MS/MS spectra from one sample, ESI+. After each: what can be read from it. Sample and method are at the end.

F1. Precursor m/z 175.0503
{"ms2": [[175.050, 100, "C9H7N2O2+ precursor"], [147.055, 43, "C8H7N2O+"], [132.045, 12, "C8H6NO+"], [157.040, 9, "C9H5N2O+"], [130.029, 7], [83.061, 6], [111.056, 6], [134.070, 5], [151.940, 5], [148.040, 5, "C8H6NO2+"], [116.972, 5], [133.101, 5], [151.964, 4], [161.048, 4], [133.084, 4], [160.063, 4], [105.070, 4], [133.929, 3]]}
Which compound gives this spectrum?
Ion formula probably C9H7N2O2+. The call may need more than this one scan. It comes off at 843 s.
Chance of each structure for C9H6N2O2 [M+H]+: Toluene diisocyanate, Cc1ccc(N=C=O)cc1N=C=O: 0.53 | toluene 2,6-diisocyanate, Cc1c(N=C=O)cccc1N=C=O: 0.08 | other: 0.39

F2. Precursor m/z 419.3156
{"ms2": [[71.086, 100, "C5H11+"], [149.023, 87, "C8H5O3+"], [57.071, 49, "C4H9+"], [85.102, 48, "C6H13+"], [169.904, 6], [104.992, 5], [250.120, 5], [311.231, 5], [250.304, 5]]}
What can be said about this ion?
C26H43O4+; most likely C26H42O4 as [M+H]+. No structure assigned. Class: Benzene and substituted derivatives. It comes off at 848 s.
Chance of each structure for C26H42O4 [M+H]+: Diisononyl phthalate, CC(C)CCCCCCOC(=O)c1ccccc1C(=O)OCCCCCCC(C)C: 0.30 | Bis(3,5,5-trimethylhexyl) phthalate, CC(CCOC(=O)c1ccccc1C(=O)OCCC(C)CC(C)(C)C)CC(C)(C)C: 0.05 | bis(2,4-dimethylheptyl) benzene-1,2-dicarboxylate, CCCC(C)CC(C)COC(=O)c1ccccc1C(=O)OCC(C)CC(C)CCC: 0.03 | other: 0.62

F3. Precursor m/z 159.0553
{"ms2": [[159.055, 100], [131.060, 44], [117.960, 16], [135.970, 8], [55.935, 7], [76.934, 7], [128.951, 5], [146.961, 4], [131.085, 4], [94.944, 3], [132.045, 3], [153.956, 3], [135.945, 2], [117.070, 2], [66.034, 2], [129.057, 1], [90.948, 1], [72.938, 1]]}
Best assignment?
Mass differences fit CO to 131.060. Low-mass fragments fit 131.060 C8H7N2+. It comes off at 842 s.

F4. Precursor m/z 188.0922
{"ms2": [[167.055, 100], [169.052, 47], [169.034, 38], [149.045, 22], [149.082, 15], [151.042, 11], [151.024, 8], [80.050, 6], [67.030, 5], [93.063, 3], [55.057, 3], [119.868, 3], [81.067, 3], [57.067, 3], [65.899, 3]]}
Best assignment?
Reads as siloxane background ion. It comes off at 843 s.

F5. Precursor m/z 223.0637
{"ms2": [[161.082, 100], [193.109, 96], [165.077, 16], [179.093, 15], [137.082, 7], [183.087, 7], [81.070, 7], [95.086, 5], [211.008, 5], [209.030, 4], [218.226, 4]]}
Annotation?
Reads as metal adduct ion. A better scan would help confirm this. It comes off at 847 s.

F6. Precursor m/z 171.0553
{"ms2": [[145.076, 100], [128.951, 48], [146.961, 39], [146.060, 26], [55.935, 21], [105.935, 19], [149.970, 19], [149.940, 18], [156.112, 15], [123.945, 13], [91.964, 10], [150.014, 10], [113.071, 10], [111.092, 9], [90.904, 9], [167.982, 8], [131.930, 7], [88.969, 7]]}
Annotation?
Unknown. It comes off at 842 s.

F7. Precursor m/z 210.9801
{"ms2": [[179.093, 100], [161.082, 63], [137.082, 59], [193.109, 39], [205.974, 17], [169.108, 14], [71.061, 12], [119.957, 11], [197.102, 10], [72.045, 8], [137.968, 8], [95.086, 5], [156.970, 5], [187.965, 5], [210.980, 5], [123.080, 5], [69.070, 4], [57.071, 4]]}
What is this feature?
Not annotated. It comes off at 842 s.

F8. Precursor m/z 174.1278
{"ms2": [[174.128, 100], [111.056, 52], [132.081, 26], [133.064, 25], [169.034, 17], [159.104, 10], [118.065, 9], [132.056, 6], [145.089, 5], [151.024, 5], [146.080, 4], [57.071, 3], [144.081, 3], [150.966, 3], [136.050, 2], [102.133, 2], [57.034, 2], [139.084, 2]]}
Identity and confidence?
Composition C12H16N+; not identified further. A better scan would help confirm this. It comes off at 843 s.

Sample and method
Acquired on: Q Exactive HF
Preparation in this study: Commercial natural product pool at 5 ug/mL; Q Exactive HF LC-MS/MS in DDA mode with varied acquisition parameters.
Sample: material: commercial natural products pool; dose: 5 ug/mL; method: DDA, isotope exclusion off
Project: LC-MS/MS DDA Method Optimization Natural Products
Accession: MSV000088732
